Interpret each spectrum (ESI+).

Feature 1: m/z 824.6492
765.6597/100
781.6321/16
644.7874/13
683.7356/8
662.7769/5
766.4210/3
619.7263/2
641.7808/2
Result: Tentative composition C46H92NNaO7P+. This scan alone may not settle the call. RT = 63.9 min

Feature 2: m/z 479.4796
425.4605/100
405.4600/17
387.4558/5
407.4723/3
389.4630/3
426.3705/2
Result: Tentative composition C32H63O2+. This scan alone may not settle the call. Some main peaks are unassigned, so the spectrum may be mixed. RT = 63.8 min

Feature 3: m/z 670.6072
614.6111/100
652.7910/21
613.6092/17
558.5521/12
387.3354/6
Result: Likely inorganic or metal-containing ion. Estimated probability 0.65. RT = 63.9 min

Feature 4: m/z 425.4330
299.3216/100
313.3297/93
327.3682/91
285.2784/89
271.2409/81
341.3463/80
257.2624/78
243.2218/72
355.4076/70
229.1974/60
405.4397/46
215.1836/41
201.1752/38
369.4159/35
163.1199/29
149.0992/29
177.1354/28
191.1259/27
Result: Tentative composition C28H57O2+. Some main peaks are unassigned, so the spectrum may be mixed. RT = 63.9 min

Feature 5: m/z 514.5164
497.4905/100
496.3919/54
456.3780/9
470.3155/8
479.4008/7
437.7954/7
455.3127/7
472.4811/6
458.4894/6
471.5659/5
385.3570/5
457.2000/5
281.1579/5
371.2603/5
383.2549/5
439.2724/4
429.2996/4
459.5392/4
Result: Tentative composition C32H68NO3+. Estimated probability 0.81. RT = 63.9 min.
Peak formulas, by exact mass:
m/z 497.4905 C32H65O3+ (NH3 lost)

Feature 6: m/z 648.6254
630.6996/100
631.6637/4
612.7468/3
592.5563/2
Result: Ion formula C42H82NO3+; adduct and structure open. This scan alone may not settle the call. Some main peaks are unassigned, so the spectrum may be mixed. RT = 63.9 min

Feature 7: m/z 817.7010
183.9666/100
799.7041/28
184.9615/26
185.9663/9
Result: Tentative composition C47H96N2O6P+. What was isolated is the M+2 isotope of that ion. RT = 63.7 min

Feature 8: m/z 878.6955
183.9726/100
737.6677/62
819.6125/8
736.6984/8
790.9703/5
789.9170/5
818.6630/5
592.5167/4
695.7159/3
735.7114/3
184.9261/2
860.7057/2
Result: Tentative composition C52H97NO7P+. This ion alone may not settle the call. RT = 63.8 min

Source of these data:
Species: Homo sapiens
MS platform: LTQ Orbitrap Velos
Treatment: mock infection
Method: lipidomics, positive mode
Material: Calu-3 2B4 cells
Time: 18 hours
Project: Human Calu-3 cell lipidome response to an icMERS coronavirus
